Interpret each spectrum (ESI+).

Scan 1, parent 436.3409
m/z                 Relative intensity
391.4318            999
Tentative composition C26H46NO4+. Much of the strong signal is not assigned to this ion. Eluted at 34.9 min.

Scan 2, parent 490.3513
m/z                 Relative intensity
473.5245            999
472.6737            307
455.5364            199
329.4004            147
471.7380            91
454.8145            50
Tentative composition C29H48NO5+. This scan alone may not settle the call. Much of the strong signal is not assigned to this ion. Eluted at 35.0 min.

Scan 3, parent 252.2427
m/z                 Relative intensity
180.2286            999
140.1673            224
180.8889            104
Ion formula C15H30N3+; adduct and structure open. This scan alone may not settle the call. Much of the strong signal is not assigned to this ion. Eluted at 35.0 min.

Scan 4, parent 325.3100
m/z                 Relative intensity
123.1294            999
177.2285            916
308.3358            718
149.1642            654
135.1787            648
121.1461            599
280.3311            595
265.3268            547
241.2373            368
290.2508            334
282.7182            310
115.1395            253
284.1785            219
Ion formula C21H41O2+; adduct and structure open. This scan alone may not settle the call. Much of the strong signal is not assigned to this ion. Eluted at 35.1 min.

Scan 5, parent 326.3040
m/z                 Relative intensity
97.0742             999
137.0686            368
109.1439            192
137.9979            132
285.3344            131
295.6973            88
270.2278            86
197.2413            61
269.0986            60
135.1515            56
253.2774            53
Ion formula C20H40NO2+; adduct and structure open. Much of the strong signal is not assigned to this ion. Eluted at 34.9 min.

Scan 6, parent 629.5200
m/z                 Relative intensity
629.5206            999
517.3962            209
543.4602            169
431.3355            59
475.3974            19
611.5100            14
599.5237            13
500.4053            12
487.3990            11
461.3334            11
Reads as inorganic or metal-containing ion. This scan alone may not settle the call. Eluted at 35.0 min.

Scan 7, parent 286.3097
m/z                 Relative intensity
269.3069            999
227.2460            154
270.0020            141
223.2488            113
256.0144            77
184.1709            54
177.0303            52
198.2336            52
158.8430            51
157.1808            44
Ion C18H40NO+, likely [M+H]+ of C18H39NO; structure open. Eluted at 35.1 min.

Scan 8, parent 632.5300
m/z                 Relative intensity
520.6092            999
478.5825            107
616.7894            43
Reads as inorganic or metal-containing ion. This scan alone may not settle the call. Eluted at 34.8 min.

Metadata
Source: Homo sapiens
Instrument: LTQ Orbitrap Velos
Run details: method: lipidomics LC-MS/MS positive mode, HSS T3 column, LTQ Orbitrap Velos; time: 12 h; treatment: icMERS-CoV infection; material: primary human airway epithelial cells
Title: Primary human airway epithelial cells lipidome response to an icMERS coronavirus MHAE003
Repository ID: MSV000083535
